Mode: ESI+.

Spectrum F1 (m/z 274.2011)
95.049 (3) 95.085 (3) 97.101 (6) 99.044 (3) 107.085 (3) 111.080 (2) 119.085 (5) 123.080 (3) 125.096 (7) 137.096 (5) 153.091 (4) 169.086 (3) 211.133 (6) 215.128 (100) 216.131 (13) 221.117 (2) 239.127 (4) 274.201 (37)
C14H28NO4+; most likely C14H28NO4 as [M]+. No structure assigned. RT = 114 s.
Possible structures for C14H28NO4 [M]+ (probability): 11% 2-(8-carboxyoctanoyloxy)ethyl-trimethylazanium, C[N+](C)(C)CCOC(=O)CCCCCCCC(=O)O (in silico); 89% not listed
Fragment ions: 97.101 C7H13+; 119.085 C9H11+; 137.096 C9H13O+; 211.133 C12H19O3+ loss of C2H9NO; 215.128 C11H19O4+ loss of C3H9N; 274.201 precursor

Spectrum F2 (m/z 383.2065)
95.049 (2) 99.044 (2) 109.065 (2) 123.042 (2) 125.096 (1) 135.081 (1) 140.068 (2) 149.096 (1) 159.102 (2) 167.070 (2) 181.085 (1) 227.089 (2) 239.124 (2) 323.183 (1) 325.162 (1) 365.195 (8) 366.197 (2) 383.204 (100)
Unassigned. RT = 116 s

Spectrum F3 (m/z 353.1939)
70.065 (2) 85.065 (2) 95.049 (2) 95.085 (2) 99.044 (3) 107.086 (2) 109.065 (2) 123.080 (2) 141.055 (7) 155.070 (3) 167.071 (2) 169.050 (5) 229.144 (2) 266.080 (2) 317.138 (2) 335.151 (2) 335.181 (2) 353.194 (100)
By mass alone: 107.086 C8H11+, 95.085 C7H11+, 70.065 C4H8N+. Commonly read as 70.065 (proline immonium), though other structures fit. RT = 118 s

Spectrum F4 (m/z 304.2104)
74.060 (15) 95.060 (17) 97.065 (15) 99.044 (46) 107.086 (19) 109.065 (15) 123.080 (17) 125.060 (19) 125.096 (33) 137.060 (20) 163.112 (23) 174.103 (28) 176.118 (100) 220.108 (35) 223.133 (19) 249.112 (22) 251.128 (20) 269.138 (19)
Best ion formula, uncertain: C15H30NO5+. This ion alone may not settle the call. RT = 122 s.
Fragment ions: 97.065 C6H9O+; 99.044 C5H7O2+; 107.086 C8H11+; 109.065 C7H9O+; 125.060 C7H9O2+; 137.060 C8H9O2+; 163.112 C11H15O+; 223.133 C13H19O3+ loss of C2H11NO2

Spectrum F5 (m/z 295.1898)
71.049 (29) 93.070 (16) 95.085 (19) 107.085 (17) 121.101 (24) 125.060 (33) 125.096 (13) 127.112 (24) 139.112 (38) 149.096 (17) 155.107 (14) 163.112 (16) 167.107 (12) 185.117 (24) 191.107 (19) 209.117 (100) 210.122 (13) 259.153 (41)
C17H27O4+; most likely C17H26O4 as [M+H]+. No structure assigned. RT = 122 s.
Fragment ions: 71.049 C4H7O+; 93.070 C7H9+; 95.085 C7H11+; 107.085 C8H11+; 125.060 C7H9O2+; 127.112 C8H15O+; 139.112 C9H15O+; 149.096 C10H13O+; 155.107 C9H15O2+; 163.112 C11H15O+; 167.107 C10H15O2+; 185.117 C10H17O3+; 191.107 C12H15O2+; 209.117 C12H17O3+ loss of C5H10O

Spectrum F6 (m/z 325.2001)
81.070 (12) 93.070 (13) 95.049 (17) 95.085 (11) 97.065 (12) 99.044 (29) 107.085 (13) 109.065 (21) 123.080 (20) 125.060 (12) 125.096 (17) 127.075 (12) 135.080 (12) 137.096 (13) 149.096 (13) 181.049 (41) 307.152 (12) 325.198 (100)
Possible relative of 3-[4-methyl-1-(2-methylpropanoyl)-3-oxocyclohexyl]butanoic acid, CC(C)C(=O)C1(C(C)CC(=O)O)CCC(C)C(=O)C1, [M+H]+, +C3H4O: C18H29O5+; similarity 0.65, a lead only. Candidate ion formulas, none certain: C18H29O5+ (score 0.90, explains 96%). Assuming C18H29O5+: fragments: 181.049 C9H9O4+, 149.096 C10H13O+, 137.096 C9H13O+, 127.075 C7H11O2+, 125.060 C7H9O2+, 109.065 C7H9O+, 107.085 C8H11+, 99.044 C5H7O2+, 97.065 C6H9O+, 95.085 C7H11+, 95.049 C6H7O+, 93.070 C7H9+, 81.070 C6H9+. RT = 126 s

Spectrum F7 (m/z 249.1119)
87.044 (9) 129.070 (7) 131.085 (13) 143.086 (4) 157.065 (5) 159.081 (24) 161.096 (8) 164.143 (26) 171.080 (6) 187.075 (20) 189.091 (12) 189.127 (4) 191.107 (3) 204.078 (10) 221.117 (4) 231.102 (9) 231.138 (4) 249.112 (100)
Composition C14H17O4+; not identified further. RT = 135 s.
Fragment ions: 87.044 C4H7O2+; 129.070 C10H9+; 131.085 C10H11+; 143.086 C11H11+; 157.065 C11H9O+ loss of C3H8O3; 159.081 C11H11O+ loss of C3H6O3; 161.096 C11H13O+ loss of C3H4O3; 171.080 C12H11O+ loss of C2H6O3; 187.075 C12H11O2+ loss of C2H6O2; 189.091 C12H13O2+ loss of C2H4O2; 191.107 C12H15O2+ loss of C2H2O2; 204.078 C12H12O3+•; 221.117 C13H17O3+ loss of CO; 231.102 C14H15O3+ loss of H2O; 249.112 precursor

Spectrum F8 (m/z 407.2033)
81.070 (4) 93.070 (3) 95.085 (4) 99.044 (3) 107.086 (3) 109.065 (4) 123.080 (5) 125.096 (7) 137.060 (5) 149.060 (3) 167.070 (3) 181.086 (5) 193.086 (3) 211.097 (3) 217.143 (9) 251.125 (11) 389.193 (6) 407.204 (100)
Best ion formula, uncertain: C20H32NaO7+. RT = 144 s.
Possible structures for C20H32O7 [M+Na]+ (probability): 13% Botcinin E, CCCCC(O)C=CC(=O)OC1C(C)OC2(C)C(O)C(C)C(=O)OC2C1C; 87% not listed
Fragment ions: 81.070 C6H9+; 93.070 C7H9+; 95.085 C7H11+; 99.044 C5H7O2+; 107.086 C8H11+; 109.065 C7H9O+; 137.060 C8H9O2+; 149.060 C9H9O2+; 167.070 C9H11O3+; 181.086 C10H13O3+; 193.086 C11H13O3+; 211.097 C11H15O4+; 217.143 C11H21O4+; 251.125 C12H20NaO4+; 389.193 C20H30NaO6+ loss of H2O; 407.204 precursor

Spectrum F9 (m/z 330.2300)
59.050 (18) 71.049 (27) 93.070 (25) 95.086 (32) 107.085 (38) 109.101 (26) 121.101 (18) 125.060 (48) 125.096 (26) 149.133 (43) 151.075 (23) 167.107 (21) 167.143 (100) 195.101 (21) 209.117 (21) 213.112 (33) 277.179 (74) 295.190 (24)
By mass alone: 149.133 C11H17+, 109.101 C8H13+, 107.085 C8H11+, 95.086 C7H11+, 93.070 C7H9+, 71.049 C4H7O+, 59.050 C3H7O+. RT = 147 s

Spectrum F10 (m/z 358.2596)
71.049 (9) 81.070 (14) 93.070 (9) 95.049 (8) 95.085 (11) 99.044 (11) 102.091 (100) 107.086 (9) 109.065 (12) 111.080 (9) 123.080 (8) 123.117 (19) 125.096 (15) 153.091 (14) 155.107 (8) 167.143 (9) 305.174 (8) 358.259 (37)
Best ion formula, uncertain: C19H36NO5+. This scan alone may not settle the call. RT = 148 s.
Fragment ions: 71.049 C4H7O+; 81.070 C6H9+; 93.070 C7H9+; 95.049 C6H7O+; 95.085 C7H11+; 99.044 C5H7O2+; 102.091 C5H12NO+; 107.086 C8H11+; 109.065 C7H9O+; 111.080 C7H11O+; 123.117 C9H15+; 153.091 C9H13O2+; 155.107 C9H15O2+; 167.143 C11H19O+; 358.259 precursor

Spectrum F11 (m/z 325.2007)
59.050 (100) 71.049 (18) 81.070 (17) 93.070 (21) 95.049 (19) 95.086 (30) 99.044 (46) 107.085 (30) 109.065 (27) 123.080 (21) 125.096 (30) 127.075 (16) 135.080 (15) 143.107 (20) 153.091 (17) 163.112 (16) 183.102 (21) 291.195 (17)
Composition C18H29O5+; not identified further. This scan alone may not settle the call. RT = 148 s.
Fragment ions: 59.050 C3H7O+; 71.049 C4H7O+; 81.070 C6H9+; 93.070 C7H9+; 95.049 C6H7O+; 95.086 C7H11+; 99.044 C5H7O2+; 107.085 C8H11+; 109.065 C7H9O+; 127.075 C7H11O2+; 143.107 C8H15O2+; 153.091 C9H13O2+; 163.112 C11H15O+; 183.102 C10H15O3+

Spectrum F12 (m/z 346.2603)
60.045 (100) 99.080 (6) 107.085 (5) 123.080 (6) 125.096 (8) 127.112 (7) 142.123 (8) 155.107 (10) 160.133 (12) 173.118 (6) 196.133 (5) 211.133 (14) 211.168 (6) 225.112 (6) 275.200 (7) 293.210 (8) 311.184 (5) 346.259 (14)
Best ion formula, uncertain: C18H36NO5+. This scan alone may not settle the call. RT = 150 s.
Fragment ions: 99.080 C6H11O+; 107.085 C8H11+; 127.112 C8H15O+; 155.107 C9H15O2+; 160.133 C8H18NO2+; 173.118 C9H17O3+; 211.168 C13H23O2+; 275.200 C18H27O2+ loss of H9NO3; 293.210 C18H29O3+ loss of 2 H2O + NH3; 346.259 precursor

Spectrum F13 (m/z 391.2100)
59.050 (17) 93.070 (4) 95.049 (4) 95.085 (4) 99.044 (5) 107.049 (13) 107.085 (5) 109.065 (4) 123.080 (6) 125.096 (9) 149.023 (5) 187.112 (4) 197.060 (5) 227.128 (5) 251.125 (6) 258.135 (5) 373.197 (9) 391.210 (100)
Best ion formula, uncertain: C22H31O6+. This scan alone may not settle the call. RT = 155 s.
Fragment ions: 59.050 C3H7O+; 93.070 C7H9+; 95.049 C6H7O+; 95.085 C7H11+; 99.044 C5H7O2+; 107.049 C7H7O+; 107.085 C8H11+; 109.065 C7H9O+; 149.023 C8H5O3+; 187.112 C13H15O+; 197.060 C13H9O2+; 227.128 C12H19O4+; 391.210 precursor

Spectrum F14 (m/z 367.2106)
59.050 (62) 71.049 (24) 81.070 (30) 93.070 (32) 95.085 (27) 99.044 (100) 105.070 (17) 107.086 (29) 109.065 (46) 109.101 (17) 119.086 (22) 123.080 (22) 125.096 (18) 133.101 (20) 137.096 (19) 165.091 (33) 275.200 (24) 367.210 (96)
Composition C20H31O6+; not identified further. This scan alone may not settle the call. RT = 158 s.
Fragment ions: 59.050 C3H7O+; 71.049 C4H7O+; 81.070 C6H9+; 93.070 C7H9+; 95.085 C7H11+; 99.044 C5H7O2+; 105.070 C8H9+; 107.086 C8H11+; 109.065 C7H9O+; 109.101 C8H13+; 119.086 C9H11+; 133.101 C10H13+; 137.096 C9H13O+; 165.091 C10H13O2+; 275.200 C18H27O2+ loss of C2H4O4; 367.210 precursor

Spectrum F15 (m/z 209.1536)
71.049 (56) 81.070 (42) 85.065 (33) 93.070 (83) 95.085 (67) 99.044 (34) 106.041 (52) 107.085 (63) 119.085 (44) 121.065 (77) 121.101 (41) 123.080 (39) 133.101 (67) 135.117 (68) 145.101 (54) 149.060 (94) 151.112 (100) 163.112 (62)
C13H21O2+; most likely C13H20O2 as [M+H]+. No structure assigned. RT = 160 s.
Fragment ions: 71.049 C4H7O+; 81.070 C6H9+; 85.065 C5H9O+; 93.070 C7H9+; 95.085 C7H11+; 99.044 C5H7O2+; 106.041 C7H6O+•; 107.085 C8H11+; 119.085 C9H11+ loss of C4H10O2; 121.065 C8H9O+ loss of C5H12O; 133.101 C10H13+ loss of C3H8O2; 135.117 C10H15+ loss of C3H6O2; 145.101 C11H13+ loss of C2H8O2; 151.112 C10H15O+ loss of C3H6O; 163.112 C11H15O+ loss of C2H6O

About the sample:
Sample origin: Homo sapiens
MS platform: Q Exactive
Study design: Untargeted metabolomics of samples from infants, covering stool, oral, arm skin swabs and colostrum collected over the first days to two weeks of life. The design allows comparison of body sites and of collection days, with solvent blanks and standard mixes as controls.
Time: day 3
Method: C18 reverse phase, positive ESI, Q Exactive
Material: oral cavity swab
Extract: ethanol-water (9:1)
Tags: SEED, untargeted metabolomics, fecal
